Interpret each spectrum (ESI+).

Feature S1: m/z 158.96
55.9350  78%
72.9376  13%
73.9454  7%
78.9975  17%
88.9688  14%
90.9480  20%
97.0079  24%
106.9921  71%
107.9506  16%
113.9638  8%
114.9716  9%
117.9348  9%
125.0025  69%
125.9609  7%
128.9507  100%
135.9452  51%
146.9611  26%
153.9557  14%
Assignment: Reads as inorganic or metal-containing ion. RT 1.5 min.

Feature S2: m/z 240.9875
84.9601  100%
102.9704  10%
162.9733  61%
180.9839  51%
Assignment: Reads as inorganic or metal-containing ion. RT 1.5 min.

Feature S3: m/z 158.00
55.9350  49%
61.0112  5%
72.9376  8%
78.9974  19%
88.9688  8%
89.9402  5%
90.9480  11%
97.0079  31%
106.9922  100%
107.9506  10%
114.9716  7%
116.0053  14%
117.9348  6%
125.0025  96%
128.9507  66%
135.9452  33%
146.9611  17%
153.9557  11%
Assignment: Reads as inorganic or metal-containing ion. RT 1.5 min.

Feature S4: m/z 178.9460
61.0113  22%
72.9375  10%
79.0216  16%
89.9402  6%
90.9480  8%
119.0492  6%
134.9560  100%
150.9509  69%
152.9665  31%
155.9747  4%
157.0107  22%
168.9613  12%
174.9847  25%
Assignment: Reads as inorganic or metal-containing ion. RT 1.6 min.

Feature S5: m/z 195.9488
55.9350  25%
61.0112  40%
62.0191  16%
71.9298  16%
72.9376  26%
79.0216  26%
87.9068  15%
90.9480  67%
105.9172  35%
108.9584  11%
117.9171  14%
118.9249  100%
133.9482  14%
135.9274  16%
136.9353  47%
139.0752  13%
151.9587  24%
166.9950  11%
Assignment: Reads as inorganic or metal-containing ion. RT 1.5 min.

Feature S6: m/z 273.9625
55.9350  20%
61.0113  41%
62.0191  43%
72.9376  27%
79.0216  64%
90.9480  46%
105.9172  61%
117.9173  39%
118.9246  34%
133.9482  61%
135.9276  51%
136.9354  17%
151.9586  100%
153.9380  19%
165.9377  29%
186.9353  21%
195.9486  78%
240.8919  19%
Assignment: Reads as inorganic or metal-containing ion. RT 1.5 min.

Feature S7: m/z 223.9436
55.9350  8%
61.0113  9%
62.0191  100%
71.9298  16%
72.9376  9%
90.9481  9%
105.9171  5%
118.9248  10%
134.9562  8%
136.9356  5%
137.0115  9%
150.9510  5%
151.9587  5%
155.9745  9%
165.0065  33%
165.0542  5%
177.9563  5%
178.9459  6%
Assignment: Reads as inorganic or metal-containing ion. RT 1.5 min.

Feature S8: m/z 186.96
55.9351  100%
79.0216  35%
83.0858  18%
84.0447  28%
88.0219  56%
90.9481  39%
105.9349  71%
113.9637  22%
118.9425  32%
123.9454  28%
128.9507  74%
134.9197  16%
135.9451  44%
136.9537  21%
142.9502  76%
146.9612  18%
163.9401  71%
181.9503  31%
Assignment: Reads as inorganic or metal-containing ion. RT 1.6 min.

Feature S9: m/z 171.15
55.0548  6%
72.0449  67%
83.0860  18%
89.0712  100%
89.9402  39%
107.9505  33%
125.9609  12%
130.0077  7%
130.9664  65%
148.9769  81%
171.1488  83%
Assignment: By mass alone: 89.0712 C3H9N2O+, 83.0860 C6H11+, 72.0449 C3H6NO+. RT 1.5 min.

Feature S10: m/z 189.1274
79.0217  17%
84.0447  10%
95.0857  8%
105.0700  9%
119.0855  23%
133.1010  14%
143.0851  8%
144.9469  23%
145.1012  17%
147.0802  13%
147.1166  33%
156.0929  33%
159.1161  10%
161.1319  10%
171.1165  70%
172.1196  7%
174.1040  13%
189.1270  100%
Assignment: By mass alone: 147.0802 C10H11O+, 145.1012 C11H13+, 119.0855 C9H11+. RT 1.6 min.

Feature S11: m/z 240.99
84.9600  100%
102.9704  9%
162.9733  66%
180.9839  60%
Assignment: Reads as inorganic or metal-containing ion. RT 1.5 min.

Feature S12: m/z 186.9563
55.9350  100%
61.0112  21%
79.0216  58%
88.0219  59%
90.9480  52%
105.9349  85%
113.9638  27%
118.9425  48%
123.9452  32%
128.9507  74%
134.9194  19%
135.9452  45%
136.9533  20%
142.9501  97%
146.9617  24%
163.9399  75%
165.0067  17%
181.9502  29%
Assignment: Reads as inorganic or metal-containing ion. RT 1.5 min.

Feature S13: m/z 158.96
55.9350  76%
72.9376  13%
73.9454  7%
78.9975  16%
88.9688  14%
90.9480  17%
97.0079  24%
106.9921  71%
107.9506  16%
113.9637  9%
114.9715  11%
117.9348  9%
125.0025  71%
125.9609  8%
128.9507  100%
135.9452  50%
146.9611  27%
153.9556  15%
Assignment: Reads as inorganic or metal-containing ion. RT 1.5 min.

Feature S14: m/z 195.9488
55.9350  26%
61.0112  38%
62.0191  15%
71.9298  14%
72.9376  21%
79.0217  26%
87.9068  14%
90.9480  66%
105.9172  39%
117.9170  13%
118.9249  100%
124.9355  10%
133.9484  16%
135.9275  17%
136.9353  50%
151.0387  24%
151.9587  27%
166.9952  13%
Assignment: Reads as inorganic or metal-containing ion. RT 1.5 min.

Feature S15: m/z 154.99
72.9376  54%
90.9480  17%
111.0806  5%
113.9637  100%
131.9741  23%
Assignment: Reads as inorganic or metal-containing ion. RT 1.5 min.

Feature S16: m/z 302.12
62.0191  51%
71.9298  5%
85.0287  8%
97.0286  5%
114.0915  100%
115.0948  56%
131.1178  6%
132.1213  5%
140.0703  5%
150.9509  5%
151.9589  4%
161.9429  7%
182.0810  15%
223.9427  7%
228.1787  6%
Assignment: By mass alone: 114.0915 C6H12NO+, 97.0286 C5H5O2+, 85.0287 C4H5O2+. RT 1.5 min.

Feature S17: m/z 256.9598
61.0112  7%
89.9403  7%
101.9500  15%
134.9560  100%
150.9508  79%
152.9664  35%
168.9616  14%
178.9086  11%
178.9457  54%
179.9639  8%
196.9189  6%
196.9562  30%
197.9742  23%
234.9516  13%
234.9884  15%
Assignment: Reads as inorganic or metal-containing ion. RT 1.6 min.

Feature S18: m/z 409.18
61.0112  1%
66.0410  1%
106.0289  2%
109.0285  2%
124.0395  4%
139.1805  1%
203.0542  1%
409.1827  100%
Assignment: By mass alone: 124.0395 C6H6NO2+, 109.0285 C6H5O2+. RT 1.6 min.

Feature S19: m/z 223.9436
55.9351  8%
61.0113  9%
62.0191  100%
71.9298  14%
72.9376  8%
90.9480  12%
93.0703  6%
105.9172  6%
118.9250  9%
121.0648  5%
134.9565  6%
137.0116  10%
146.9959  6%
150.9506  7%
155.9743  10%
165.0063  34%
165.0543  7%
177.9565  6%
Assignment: Reads as inorganic or metal-containing ion. RT 1.5 min.

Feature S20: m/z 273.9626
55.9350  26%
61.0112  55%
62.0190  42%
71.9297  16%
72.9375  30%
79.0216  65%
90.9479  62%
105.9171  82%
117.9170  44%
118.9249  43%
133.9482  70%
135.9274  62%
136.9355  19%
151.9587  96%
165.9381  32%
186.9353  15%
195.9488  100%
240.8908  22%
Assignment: Reads as inorganic or metal-containing ion. RT 1.5 min.

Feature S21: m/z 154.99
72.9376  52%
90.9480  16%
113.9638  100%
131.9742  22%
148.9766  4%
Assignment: Reads as inorganic or metal-containing ion. RT 1.6 min.

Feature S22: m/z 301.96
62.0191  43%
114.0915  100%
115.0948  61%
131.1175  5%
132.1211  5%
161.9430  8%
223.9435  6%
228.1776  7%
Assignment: Reads as inorganic or metal-containing ion. This scan alone may not settle the call. RT 1.5 min.

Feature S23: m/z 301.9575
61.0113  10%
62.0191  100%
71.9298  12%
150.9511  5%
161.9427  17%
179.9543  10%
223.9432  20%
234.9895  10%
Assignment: Reads as inorganic or metal-containing ion. RT 1.6 min.

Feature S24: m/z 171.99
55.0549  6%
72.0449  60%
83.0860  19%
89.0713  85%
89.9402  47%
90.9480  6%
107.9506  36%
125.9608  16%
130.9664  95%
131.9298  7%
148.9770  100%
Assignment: Reads as inorganic or metal-containing ion. RT 1.5 min.

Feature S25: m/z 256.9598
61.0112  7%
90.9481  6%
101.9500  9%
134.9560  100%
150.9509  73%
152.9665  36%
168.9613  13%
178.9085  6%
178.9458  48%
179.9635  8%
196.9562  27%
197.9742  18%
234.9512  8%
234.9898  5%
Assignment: Reads as inorganic or metal-containing ion. RT 1.5 min.

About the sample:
Species: Euphorbiaceae
MS platform: Q-Exactive Plus
Study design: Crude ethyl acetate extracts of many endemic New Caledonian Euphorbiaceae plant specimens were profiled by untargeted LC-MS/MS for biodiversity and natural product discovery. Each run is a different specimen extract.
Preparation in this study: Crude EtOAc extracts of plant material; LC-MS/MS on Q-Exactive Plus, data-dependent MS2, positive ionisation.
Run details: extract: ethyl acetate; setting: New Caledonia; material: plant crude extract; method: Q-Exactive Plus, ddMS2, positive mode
Study: New Caledonian Euphorbiaceae part2
